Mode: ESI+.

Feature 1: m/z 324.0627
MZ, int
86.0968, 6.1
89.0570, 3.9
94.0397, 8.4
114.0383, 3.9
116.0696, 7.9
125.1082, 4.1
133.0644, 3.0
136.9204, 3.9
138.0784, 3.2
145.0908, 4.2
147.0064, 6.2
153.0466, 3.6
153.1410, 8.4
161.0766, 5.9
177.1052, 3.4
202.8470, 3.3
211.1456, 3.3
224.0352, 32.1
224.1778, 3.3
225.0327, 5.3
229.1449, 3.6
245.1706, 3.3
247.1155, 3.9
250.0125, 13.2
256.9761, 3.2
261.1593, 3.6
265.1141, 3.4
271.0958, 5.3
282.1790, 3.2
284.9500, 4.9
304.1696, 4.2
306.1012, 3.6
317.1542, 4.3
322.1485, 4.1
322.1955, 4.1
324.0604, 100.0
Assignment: The ion is C11H15N3NaO5S+. Another ion of the same compound would help confirm this. tR 159 s.

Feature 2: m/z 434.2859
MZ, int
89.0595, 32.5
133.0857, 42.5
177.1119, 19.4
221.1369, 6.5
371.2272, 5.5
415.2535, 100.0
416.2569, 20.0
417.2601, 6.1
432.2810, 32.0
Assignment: By mass alone: 133.0857 C6H13O3+, 89.0595 C4H9O2+. tR 168 s.

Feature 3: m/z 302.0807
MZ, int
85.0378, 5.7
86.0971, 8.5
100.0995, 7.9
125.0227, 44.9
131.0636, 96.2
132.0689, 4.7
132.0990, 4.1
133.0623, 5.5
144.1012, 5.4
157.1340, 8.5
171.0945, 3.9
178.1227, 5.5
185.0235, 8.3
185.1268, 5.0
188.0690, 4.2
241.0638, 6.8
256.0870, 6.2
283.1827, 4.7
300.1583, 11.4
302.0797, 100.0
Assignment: [M+H]+ of C11H15N3O5S, probably CNC(=C[N+](=O)[O-])NCCSCc1ccc(C(=O)O)o1. Estimated probability 0.72. tR 160 s.
Structure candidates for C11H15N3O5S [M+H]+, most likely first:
  CNC(=C[N+](=O)[O-])NCCSCc1ccc(C(=O)O)o1 72%
  not listed 28%
Fragment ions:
  m/z 302.0797 C11H16N3O5S+ precursor
  m/z 241.0638 C10H13N2O3S+ loss of CH3NO2
  m/z 185.0235 C3H9N2O5S+
  m/z 171.0945 C8H15N2S+
  m/z 144.1012 C7H14NO2+
  m/z 131.0636 C5H11N2S+
  m/z 125.0227 C6H5O3+ (*Cc1ccc(C(=O)O)o1)
  m/z 86.0971 C5H12N+

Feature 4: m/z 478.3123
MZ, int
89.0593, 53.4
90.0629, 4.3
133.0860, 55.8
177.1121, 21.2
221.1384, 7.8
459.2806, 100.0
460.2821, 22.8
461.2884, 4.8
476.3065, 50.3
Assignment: By mass alone: 133.0860 C6H13O3+, 89.0593 C4H9O2+. tR 175 s.

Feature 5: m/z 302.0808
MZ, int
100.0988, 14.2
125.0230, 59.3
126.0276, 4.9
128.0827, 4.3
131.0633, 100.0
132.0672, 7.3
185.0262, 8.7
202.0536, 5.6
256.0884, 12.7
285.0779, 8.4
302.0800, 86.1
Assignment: [M+H]+ of C11H15N3O5S, probably CNC(=C[N+](=O)[O-])NCCSCc1ccc(C(=O)O)o1. Likely class: Furans. Estimated probability 0.76. tR 158 s.
Structure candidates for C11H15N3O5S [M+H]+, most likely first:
  CNC(=C[N+](=O)[O-])NCCSCc1ccc(C(=O)O)o1 76%
  not listed 24%
Fragment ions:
  m/z 302.0800 C11H16N3O5S+ precursor
  m/z 202.0536 C8H12NO3S+ (*NCCSCc1ccc(C(=O)O)o1)
  m/z 185.0262 C8H9O3S+ (*CCSCc1ccc(C(=O)O)o1)
  m/z 131.0633 C5H11N2S+
  m/z 125.0230 C6H5O3+ (*Cc1ccc(C(=O)O)o1)

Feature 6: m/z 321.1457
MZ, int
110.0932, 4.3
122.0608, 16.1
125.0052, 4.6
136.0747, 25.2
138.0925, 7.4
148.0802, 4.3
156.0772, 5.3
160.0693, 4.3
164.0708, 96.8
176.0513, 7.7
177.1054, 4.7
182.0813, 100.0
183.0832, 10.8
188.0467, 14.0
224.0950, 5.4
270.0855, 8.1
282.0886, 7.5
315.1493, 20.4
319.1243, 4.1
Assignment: Tentative composition C16H21N2O5+. Possibly formed in the source. Estimated probability 0.62. tR 171 s.
Fragment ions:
  m/z 188.0467 C11H8O3+•
  m/z 182.0813 C9H12NO3+
  m/z 164.0708 C9H10NO2+
  m/z 136.0747 C8H10NO+
  m/z 122.0608 C7H8NO+

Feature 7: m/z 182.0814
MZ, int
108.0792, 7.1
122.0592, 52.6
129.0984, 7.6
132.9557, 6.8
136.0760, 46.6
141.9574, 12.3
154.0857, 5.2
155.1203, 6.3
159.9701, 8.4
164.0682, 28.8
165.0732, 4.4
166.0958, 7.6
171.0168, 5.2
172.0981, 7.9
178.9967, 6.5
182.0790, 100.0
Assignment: Mass differences fit CH2O2 to 136.0760, C2H4O2 to 122.0592. By mass alone: 136.0760 C8H10NO+. tR 163 s.

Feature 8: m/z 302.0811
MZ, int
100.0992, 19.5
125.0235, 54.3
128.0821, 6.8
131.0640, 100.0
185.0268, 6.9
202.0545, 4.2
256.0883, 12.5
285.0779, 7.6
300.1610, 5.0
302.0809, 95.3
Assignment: [M+H]+ of C11H15N3O5S, probably CNC(=C[N+](=O)[O-])NCCSCc1ccc(C(=O)O)o1. Likely class: Furans. Estimated probability 0.76. tR 159 s.
Structure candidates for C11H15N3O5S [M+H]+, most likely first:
  CNC(=C[N+](=O)[O-])NCCSCc1ccc(C(=O)O)o1 76%
  not listed 24%
Fragment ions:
  m/z 302.0809 C11H16N3O5S+ precursor
  m/z 185.0268 C8H9O3S+ (*CCSCc1ccc(C(=O)O)o1)
  m/z 131.0640 C5H11N2S+
  m/z 128.0821 C5H10N3O+
  m/z 125.0235 C6H5O3+ (*Cc1ccc(C(=O)O)o1)

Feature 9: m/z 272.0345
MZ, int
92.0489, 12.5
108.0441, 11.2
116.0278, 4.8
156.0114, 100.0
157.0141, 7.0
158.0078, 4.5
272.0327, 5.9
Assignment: By mass alone: 108.0441 C6H6NO+, 92.0489 C6H6N+. tR 167 s.

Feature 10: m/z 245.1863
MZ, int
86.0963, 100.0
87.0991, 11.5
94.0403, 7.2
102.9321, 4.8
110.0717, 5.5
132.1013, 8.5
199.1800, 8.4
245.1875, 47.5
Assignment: Likely formula C12H24N2O3 ([M+H]+, ion C12H25N2O3+). Likely class: Carboxylic acids and derivatives. A better scan would help confirm this. Estimated probability 0.84. tR 159 s.
Structure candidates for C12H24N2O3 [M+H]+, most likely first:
  Leucylleucine, CC(C)CC(N)C(=O)NC(CC(C)C)C(=O)O 9%
  H-Leu-Ile-OH, CCC(C)C(NC(=O)C(N)CC(C)C)C(=O)O 5%
  not listed 86%
Fragment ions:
  m/z 245.1875 C12H25N2O3+ precursor
  m/z 199.1800 C11H23N2O+ loss of CH2O2
  m/z 132.1013 C6H14NO2+
  m/z 86.0963 C5H12N+

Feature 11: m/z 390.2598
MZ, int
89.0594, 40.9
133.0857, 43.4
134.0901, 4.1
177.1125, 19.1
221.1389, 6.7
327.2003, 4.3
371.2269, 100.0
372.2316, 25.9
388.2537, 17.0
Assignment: By mass alone: 133.0857 C6H13O3+, 89.0594 C4H9O2+. tR 162 s.

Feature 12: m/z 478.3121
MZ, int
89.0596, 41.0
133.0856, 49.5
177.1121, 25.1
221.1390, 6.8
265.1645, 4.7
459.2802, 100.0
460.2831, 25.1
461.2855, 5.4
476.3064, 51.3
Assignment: By mass alone: 133.0856 C6H13O3+, 89.0596 C4H9O2+. tR 174 s.

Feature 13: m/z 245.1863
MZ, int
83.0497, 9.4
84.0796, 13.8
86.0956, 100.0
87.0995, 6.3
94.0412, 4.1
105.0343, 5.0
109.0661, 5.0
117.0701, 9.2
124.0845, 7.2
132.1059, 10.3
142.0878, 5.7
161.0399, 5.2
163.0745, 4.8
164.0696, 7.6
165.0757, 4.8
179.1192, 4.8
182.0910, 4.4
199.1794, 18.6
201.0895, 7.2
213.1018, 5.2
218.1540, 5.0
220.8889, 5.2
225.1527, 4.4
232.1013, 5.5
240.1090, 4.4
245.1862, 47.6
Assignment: [M+H]+ of C12H24N2O3; a weak lead is Leucylleucine, CC(C)CC(N)C(=O)NC(CC(C)C)C(=O)O or something close to it. Likely class: Carboxylic acids and derivatives. Estimated probability 0.53. tR 160 s.
Structure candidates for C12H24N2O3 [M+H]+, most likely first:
  Leucylleucine, CC(C)CC(N)C(=O)NC(CC(C)C)C(=O)O 26%
  H-Leu-Ile-OH, CCC(C)C(NC(=O)C(N)CC(C)C)C(=O)O 15%
  H-Ile-Leu-OH, CCC(C)C(N)C(=O)NC(CC(C)C)C(=O)O 5%
  Isoleucylisoleucine, CCC(C)C(N)C(=O)NC(C(=O)O)C(C)CC 4%
  not listed 50%
Fragment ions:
  m/z 245.1862 C12H25N2O3+ precursor
  m/z 117.0701 C9H9+
  m/z 105.0343 C7H5O+
  m/z 86.0956 C5H12N+
  m/z 83.0497 C5H7O+

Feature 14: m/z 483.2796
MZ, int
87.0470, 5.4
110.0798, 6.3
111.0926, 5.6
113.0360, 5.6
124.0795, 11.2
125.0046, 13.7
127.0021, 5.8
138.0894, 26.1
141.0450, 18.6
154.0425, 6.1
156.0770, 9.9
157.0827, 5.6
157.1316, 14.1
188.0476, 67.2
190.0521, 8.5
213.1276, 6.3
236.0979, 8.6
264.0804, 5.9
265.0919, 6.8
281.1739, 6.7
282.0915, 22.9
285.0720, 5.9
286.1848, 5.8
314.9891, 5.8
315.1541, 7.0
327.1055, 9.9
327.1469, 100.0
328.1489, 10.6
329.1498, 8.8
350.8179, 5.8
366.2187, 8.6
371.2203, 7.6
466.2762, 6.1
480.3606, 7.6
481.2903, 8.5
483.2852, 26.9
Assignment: By mass alone: 156.0770 C6H10N3O2+, 141.0450 C9H5N2+, 127.0021 C5H3O4+. tR 162 s.

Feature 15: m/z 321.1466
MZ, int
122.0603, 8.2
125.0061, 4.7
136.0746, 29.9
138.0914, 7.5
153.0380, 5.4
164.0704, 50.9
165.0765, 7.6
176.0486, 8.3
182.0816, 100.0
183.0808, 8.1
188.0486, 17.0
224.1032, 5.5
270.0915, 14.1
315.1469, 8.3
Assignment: Tentative composition C13H25N2O5S+. Possibly formed in the source. Estimated probability 0.51. tR 172 s.
Fragment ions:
  m/z 270.0915 C13H18O4S+•
  m/z 182.0816 C9H12NO3+
  m/z 164.0704 C9H10NO2+
  m/z 138.0914 C8H12NO+
  m/z 125.0061 C6H5OS+
  m/z 122.0603 C7H8NO+

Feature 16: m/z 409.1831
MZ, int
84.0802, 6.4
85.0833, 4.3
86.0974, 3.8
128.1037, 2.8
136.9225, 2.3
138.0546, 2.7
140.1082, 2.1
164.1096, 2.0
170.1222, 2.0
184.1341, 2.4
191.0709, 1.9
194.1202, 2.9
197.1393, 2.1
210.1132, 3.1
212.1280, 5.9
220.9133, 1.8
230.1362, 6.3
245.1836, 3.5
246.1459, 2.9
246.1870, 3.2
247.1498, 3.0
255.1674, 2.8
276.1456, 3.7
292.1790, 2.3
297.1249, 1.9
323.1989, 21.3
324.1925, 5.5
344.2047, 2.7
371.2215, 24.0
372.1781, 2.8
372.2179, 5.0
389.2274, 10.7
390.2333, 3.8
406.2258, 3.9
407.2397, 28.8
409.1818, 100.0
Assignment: By mass alone: 138.0546 C7H8NO2+, 84.0802 C5H10N+. tR 161 s.

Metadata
Sample origin: Homo sapiens
Acquired on: maXis
Study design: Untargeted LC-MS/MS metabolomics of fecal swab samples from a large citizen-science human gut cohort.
Material: feces
Extract: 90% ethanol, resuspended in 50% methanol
Clinical group: unhealthy (not otherwise specified)
Project: AmericanGut3K dataset
Repository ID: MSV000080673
